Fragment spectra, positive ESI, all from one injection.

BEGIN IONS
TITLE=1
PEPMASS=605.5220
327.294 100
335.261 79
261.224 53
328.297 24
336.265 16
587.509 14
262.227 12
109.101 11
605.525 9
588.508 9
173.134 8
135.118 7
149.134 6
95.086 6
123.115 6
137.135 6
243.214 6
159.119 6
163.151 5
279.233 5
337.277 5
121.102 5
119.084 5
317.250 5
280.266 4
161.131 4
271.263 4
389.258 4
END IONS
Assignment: Losses from the precursor: H2O to 587.509. Low-mass fragments fit 149.134 C11H17+, 95.086 C7H11+. Retention time: 11.0 min.

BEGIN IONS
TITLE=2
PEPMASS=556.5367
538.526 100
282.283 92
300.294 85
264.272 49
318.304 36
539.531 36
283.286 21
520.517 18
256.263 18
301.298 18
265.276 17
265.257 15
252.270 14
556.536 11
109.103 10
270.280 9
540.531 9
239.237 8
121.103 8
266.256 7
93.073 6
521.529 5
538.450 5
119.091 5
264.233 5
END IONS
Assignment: Losses from the precursor: H2O to 538.526, 2 H2O to 520.517. Retention time: 11.0 min.

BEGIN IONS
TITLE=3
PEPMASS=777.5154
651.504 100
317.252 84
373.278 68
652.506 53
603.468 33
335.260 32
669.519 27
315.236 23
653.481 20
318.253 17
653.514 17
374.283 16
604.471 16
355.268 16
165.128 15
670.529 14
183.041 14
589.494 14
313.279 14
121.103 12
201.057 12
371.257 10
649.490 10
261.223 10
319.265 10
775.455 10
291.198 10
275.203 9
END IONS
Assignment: Unknown. Retention time: 11.1 min.

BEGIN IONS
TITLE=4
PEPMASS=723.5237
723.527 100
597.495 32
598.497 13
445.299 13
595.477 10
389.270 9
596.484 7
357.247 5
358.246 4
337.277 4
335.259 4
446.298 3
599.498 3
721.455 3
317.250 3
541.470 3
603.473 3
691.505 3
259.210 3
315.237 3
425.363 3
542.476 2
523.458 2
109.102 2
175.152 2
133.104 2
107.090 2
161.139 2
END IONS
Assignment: Low-mass fragments fit 161.139 C6H17N4O+, 109.102 C8H13+. Retention time: 11.1 min.

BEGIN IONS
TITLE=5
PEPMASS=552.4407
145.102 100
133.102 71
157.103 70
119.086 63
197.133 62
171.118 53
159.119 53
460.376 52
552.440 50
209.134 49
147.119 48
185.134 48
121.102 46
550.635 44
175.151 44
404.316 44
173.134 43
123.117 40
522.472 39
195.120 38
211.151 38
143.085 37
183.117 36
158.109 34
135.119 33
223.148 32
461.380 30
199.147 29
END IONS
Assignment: Losses from the precursor: C3H9NO2 to 461.380. Low-mass fragments fit 123.117 C9H15+, 121.102 C9H13+, 119.086 C9H11+. Retention time: 11.2 min.

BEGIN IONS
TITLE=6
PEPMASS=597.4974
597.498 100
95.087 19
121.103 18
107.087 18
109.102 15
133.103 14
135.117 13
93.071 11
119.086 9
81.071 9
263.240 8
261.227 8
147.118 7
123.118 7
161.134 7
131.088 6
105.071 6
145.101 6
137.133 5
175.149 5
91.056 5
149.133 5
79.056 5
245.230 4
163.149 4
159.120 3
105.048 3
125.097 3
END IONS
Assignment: Low-mass fragments fit 163.149 C12H19+, 149.133 C11H17+, 137.133 C10H17+, 135.117 C10H15+, 125.097 C8H13O+, 123.118 C9H15+, 109.102 C8H13+, 93.071 C7H9+, 81.071 C6H9+, 79.056 C6H7+. Retention time: 11.3 min.

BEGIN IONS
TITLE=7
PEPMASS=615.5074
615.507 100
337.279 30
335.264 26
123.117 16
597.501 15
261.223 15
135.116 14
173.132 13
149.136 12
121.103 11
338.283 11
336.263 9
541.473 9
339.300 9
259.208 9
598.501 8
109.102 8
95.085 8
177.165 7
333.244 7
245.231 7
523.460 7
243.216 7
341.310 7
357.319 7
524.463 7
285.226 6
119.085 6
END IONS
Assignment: Low-mass fragments fit 173.132 C13H17+, 123.117 C9H15+, 119.085 C9H11+, 109.102 C8H13+. Retention time: 11.3 min.

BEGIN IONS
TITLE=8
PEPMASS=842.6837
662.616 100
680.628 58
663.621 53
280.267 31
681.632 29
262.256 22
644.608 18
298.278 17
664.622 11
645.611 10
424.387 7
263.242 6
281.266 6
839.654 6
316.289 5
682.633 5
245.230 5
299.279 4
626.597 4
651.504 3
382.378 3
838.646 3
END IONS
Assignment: Losses from the precursor: C6H10O5 to 680.628, C6H12O6 to 662.616. Retention time: 11.4 min.

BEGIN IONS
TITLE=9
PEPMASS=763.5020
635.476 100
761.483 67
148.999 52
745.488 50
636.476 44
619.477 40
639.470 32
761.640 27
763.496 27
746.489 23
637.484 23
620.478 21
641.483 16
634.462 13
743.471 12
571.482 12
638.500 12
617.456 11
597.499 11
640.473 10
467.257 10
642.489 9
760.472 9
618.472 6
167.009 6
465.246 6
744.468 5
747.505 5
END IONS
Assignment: Losses from the precursor: H2O to 745.488, C5H7NO3 to 634.462. Retention time: 11.4 min.

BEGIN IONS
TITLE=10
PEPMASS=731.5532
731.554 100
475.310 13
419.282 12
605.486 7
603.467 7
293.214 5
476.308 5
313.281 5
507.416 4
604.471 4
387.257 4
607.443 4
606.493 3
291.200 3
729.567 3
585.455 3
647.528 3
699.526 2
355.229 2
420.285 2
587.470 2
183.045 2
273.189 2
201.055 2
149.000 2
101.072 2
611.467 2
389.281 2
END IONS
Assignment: Losses from the precursor: CH4O to 699.526. Low-mass fragments fit 101.072 C4H9N2O+. Retention time: 11.4 min.

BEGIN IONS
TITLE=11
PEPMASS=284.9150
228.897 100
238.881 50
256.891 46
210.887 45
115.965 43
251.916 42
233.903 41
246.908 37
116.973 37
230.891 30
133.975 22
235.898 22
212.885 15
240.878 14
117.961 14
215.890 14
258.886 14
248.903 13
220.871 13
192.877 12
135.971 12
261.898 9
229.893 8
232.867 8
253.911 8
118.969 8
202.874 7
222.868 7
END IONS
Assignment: Likely inorganic or metal-containing ion. Estimated probability 0.80. Retention time: 11.5 min.

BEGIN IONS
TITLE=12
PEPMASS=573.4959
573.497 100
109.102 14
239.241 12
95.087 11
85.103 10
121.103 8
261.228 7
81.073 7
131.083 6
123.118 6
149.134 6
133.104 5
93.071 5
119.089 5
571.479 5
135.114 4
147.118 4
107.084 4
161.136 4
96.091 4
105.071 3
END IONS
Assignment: Low-mass fragments fit 123.118 C9H15+, 109.102 C8H13+, 95.087 C7H11+, 93.071 C7H9+. Retention time: 11.7 min.

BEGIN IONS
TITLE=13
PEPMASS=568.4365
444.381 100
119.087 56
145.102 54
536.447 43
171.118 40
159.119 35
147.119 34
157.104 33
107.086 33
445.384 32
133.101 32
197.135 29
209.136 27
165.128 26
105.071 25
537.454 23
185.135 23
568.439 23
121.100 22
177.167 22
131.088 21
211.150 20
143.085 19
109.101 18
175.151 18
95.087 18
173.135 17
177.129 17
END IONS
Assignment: Low-mass fragments fit 165.128 C11H17O+, 133.101 C10H13+, 109.101 C8H13+, 107.086 C8H11+, 95.087 C7H11+. Retention time: 11.7 min.

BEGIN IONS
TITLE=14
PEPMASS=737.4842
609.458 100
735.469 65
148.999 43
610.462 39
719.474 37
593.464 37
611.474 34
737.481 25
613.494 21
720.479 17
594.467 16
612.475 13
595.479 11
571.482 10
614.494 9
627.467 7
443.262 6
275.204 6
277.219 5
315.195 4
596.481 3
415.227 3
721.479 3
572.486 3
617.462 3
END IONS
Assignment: Losses from the precursor: H2O to 719.474. Candidate ion formulas, none certain: C42H65N4O7+, score 0.17; C47H65N2O5+, score 0.10. Retention time: 11.7 min.

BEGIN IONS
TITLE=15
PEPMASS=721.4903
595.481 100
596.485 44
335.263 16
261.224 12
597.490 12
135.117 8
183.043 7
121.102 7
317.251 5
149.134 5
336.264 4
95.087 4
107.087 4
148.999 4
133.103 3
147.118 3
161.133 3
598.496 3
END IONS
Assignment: Low-mass fragments fit 135.117 C10H15+, 121.102 C9H13+. Retention time: 11.8 min.

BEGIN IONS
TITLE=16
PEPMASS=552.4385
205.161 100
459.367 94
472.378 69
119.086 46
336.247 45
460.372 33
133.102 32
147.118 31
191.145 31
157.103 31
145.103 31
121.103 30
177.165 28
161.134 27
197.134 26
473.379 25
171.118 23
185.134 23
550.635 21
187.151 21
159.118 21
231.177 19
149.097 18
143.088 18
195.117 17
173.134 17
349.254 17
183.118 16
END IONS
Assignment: Low-mass fragments fit 133.102 C10H13+. Retention time: 12.1 min.

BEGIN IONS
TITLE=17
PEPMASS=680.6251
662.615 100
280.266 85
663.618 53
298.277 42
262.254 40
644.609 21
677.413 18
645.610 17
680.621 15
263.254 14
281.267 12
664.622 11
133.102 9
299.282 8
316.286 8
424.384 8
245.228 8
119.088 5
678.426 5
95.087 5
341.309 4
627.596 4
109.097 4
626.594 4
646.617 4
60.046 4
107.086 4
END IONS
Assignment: Composition C42H82NO5+; not identified further. This scan alone may not settle the call. Retention time: 12.3 min.

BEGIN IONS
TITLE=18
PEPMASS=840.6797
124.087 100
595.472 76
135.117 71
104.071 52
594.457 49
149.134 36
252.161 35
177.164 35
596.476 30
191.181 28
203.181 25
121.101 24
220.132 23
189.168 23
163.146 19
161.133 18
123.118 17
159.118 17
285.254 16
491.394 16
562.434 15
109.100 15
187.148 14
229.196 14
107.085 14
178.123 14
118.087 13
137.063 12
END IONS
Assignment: Low-mass fragments fit 135.117 C10H15+, 123.118 C9H15+, 121.101 C9H13+, 118.087 C5H12NO2+, 104.071 C4H10NO2+. Retention time: 12.6 min.

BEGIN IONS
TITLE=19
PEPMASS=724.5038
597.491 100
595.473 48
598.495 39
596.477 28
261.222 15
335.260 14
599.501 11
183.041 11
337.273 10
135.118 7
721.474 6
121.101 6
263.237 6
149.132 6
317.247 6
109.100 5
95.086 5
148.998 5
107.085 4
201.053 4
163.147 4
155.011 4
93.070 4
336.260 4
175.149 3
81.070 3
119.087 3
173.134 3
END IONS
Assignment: Tentative composition C41H72O8P+. The selected precursor is its M+1 isotope peak. Estimated probability 0.66. Retention time: 12.7 min.

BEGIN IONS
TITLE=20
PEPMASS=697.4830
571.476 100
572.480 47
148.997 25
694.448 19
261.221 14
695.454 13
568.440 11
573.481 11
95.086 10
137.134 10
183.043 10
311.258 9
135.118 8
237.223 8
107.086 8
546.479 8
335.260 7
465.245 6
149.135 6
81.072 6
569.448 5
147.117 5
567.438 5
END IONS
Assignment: [M+H]+ of C39H69O8P; a weak lead is CCC=CCC=CCC=CCCCCCCCC(=O)OC(COC(=O)CCCCCCCC=CCCCCCC)COP(=O)(O)OCC or something close to it. Likely class: Glycerophospholipids. Estimated probability 0.52. Retention time: 12.7 min.
Annotated peaks: 95.086 C7H11+; 107.086 C8H11+; 135.118 C10H15+; 137.134 C10H17+; 147.117 C11H15+; 183.043 C12H7O2+; 261.221 C18H29O+; 311.258 C19H35O3+; 335.260 C21H35O3+; 571.476 C37H63O4+
Structure candidates for C39H69O8P [M+H]+, most likely first: 0.21 CCC=CCC=CCC=CCCCCCCCC(=O)OC(COC(=O)CCCCCCCC=CCCCCCC)COP(=O)(O)OCC; 0.05 CCC=CCC=CCC=CCCCCCCCC(=O)OCC(COP(=O)(O)OCC)OC(=O)CCCCCCCC=CCCCCCC (in silico); 0.74 something else

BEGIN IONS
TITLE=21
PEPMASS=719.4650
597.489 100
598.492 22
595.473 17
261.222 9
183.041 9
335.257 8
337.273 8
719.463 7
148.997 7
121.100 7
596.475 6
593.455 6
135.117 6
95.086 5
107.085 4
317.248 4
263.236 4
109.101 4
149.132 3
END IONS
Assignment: Likely formula C39H69O8P ([M+Na]+, ion C39H69NaO8P+). Likely class: Glycerophospholipids. This scan alone may not settle the call. Estimated probability 0.84. Retention time: 13.0 min.
Annotated peaks: 95.086 C7H11+; 121.100 C9H13+; 135.117 C10H15+; 148.997 C2H7NaO4P+; 261.222 C18H29O+; 595.473 C37H64NaO4+; 597.489 C37H66NaO4+; 719.463 precursor

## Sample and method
Source given for the study: food metagenome
Mass spectrometer: maXis
This injection: method: C18 RP-UHPLC, positive mode, Bruker maXis Impact; extract: ethanol; food type: Broccoli_raw; setting: food; material: Garden Broccoli from heirloom seeds
Study: GFOP - Food subset - Ion Identity Networking
Keywords: GFOP, Food, FoodOmics, untargeted metabolomics
Repository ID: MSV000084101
